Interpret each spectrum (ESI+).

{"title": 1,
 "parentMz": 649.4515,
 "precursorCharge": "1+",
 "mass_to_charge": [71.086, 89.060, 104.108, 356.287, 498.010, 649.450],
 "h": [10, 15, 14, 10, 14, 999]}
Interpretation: The ion is C32H66NaO11+. Another ion of the same compound would help confirm this. Retention 1409 s.

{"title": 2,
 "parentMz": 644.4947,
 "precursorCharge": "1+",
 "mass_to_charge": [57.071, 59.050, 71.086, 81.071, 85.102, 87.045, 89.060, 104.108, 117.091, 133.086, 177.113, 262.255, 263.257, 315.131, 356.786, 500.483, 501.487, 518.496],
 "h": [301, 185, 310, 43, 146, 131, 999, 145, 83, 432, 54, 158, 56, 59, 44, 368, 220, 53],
 "annotation": ["C4H9+", "C3H7O+", "C5H11+", "C6H9+", "C6H13+", "C4H7O2+", "C4H9O2+", "", "C6H13O2+", "C6H13O3+", "C8H17O4+", "C18H32N+", "", "", "", "", "", ""]}
Interpretation: [M+NH4]+ of C32H66O11; a weak lead is CCCCCCCCCCCCOCCOCCOCCOCCOCCOCCOCCOCCOCCOCCO or something close to it. Likely class: Organooxygen compounds. (p = 0.52). Retention 1410 s.
Possible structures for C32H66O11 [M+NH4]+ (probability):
  CCCCCCCCCCCCOCCOCCOCCOCCOCCOCCOCCOCCOCCOCCO 0.41
  CCCCCCCCCCOCC(C)OCC(C)OCCOCCOCCOCCOCCOCCOCCOCCO (in silico) 0.05
  not listed 0.54

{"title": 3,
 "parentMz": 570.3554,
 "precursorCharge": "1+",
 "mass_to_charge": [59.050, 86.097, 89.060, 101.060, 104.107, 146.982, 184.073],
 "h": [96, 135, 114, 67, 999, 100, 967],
 "annotation": ["C3H7O+", "C5H12N+", "", "C5H9O2+", "C5H14NO+", "", "C5H15NO4P+"]}
Interpretation: C30H53NO7P+; most likely C30H52NO7P as [M+H]+. No structure assigned. Likely class: Glycerophospholipids. (p = 0.84). Retention 1423 s.

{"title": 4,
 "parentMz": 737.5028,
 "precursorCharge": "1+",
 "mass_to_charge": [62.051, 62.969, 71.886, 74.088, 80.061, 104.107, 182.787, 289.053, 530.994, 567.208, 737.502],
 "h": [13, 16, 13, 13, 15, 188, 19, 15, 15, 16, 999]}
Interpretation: Best ion formula, uncertain: C36H74NaO13+. Another ion of the same compound would help confirm this. Retention 1428 s.

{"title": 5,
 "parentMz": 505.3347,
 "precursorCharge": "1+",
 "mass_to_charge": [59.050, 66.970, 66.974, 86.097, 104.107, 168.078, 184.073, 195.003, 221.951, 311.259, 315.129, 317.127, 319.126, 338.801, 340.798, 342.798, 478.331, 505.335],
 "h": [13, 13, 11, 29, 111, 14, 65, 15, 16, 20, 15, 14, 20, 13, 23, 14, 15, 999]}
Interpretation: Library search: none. No confident formula. Low-mass fragments fit 104.107 C5H14NO+, 86.097 C5H12N+, 59.050 C3H7O+. Often a marker: 104.107 (choline); isomers are possible. Retention 1432 s.

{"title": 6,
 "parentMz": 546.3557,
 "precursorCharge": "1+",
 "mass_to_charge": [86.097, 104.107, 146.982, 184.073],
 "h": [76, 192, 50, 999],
 "annotation": ["C5H12N+", "C5H14NO+", "", "C5H15NO4P+"]}
Interpretation: Probably LPC 20:3, C28H52NO7P, as [M+H]+. (p = 0.72). Retention 1434 s.

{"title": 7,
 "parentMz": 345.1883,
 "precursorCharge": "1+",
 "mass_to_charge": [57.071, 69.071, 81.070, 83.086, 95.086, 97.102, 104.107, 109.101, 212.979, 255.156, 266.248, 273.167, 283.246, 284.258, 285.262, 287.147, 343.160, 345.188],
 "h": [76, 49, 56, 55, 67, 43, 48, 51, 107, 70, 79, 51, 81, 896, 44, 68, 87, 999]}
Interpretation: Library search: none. No confident formula. Low-mass fragments fit 109.101 C8H13+, 104.107 C5H14NO+, 95.086 C7H11+, 83.086 C6H11+, 81.070 C6H9+, 69.071 C5H9+. Retention 1441 s.

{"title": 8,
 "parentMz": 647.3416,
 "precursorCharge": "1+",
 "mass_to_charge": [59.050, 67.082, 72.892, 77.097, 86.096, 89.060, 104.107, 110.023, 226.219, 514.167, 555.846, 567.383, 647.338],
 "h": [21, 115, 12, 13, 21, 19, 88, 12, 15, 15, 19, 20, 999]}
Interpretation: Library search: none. No confident formula. Low-mass fragments fit 104.107 C5H14NO+, 89.060 C4H9O2+, 86.096 C5H12N+, 59.050 C3H7O+. Often a marker: 104.107 (choline), 89.060 (polyethylene glycol unit), 86.096 (leucine or isoleucine immonium); isomers are possible. Retention 1442 s.

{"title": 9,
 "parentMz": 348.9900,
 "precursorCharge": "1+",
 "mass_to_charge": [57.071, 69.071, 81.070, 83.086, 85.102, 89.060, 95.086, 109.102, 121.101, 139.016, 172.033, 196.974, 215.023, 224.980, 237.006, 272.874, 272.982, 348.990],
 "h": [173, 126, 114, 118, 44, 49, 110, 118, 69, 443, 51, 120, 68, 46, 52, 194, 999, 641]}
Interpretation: The ion is C9H18Cl3NaO4P+. Retention 1453 s.

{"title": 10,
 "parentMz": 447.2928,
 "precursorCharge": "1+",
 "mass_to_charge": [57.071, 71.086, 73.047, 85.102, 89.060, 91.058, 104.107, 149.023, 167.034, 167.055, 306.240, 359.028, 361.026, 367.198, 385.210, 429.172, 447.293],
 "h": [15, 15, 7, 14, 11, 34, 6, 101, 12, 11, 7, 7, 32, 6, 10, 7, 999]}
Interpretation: The ion is C21H44NaO8+. Another ion of the same compound would help confirm this. Retention 1464 s.

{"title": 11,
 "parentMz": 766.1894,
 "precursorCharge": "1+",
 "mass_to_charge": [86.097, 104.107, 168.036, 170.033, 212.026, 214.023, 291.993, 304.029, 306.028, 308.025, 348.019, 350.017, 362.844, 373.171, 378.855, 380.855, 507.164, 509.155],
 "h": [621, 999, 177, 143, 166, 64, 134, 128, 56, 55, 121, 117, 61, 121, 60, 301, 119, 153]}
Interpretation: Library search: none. No confident formula. Low-mass fragments fit 104.107 C5H14NO+, 86.097 C5H12N+. Often a marker: 104.107 (choline); isomers are possible. Retention 1468 s.

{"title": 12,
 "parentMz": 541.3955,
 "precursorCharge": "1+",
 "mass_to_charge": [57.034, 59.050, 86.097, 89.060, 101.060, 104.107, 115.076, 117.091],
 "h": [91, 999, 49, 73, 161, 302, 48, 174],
 "annotation": ["C3H5O+", "C3H7O+", "", "C4H9O2+", "C5H9O2+", "", "C6H11O2+", "C6H13O2+"]}
Interpretation: [M+H]+ of C27H56O10; probably PPG (9), CC(O)COC(C)COC(C)COC(C)COC(C)COC(C)COC(C)COC(C)COC(C)CO or a near isomer. Likely class: Organooxygen compounds. (p = 0.78). Retention 1469 s.
Possible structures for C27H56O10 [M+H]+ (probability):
  PPG (9), CC(O)COC(C)COC(C)COC(C)COC(C)COC(C)COC(C)COC(C)COC(C)CO 0.38
  not listed 0.62

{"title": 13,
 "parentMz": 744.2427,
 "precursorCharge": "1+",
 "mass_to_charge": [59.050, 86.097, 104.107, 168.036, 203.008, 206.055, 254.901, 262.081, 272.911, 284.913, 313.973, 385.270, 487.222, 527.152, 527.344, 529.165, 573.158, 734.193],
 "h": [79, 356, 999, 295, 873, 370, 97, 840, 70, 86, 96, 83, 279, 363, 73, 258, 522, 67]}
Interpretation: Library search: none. No confident formula. Low-mass fragments fit 104.107 C5H14NO+, 86.097 C5H12N+, 59.050 C3H7O+. Often a marker: 104.107 (choline), 86.097 (leucine or isoleucine immonium); isomers are possible. Retention 1471 s.

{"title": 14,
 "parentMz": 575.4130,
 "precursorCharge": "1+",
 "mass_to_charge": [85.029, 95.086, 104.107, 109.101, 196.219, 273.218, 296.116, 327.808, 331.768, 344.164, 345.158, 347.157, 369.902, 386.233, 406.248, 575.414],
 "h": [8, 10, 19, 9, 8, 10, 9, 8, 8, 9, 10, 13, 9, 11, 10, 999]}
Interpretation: Best ion formula, uncertain: C29H60NaO9+. Another ion of the same compound would help confirm this. Retention 1484 s.

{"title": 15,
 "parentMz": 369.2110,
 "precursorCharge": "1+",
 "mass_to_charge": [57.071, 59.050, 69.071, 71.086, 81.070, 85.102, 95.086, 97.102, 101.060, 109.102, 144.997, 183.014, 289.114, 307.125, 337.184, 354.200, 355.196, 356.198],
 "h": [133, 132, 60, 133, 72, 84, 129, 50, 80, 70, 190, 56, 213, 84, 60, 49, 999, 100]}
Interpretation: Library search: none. No confident formula. Low-mass fragments fit 109.102 C8H13+, 101.060 C5H9O2+, 95.086 C7H11+, 85.102 C6H13+, 81.070 C6H9+, 71.086 C5H11+, 69.071 C5H9+. Retention 1495 s.

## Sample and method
Organism: Bathymodiolus puteoserpentis
Mass spectrometer: Q Exactive
Preparation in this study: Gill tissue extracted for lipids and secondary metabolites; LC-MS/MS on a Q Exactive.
Material: gill tissue
Data set: Bathymodiolus comp
Accession: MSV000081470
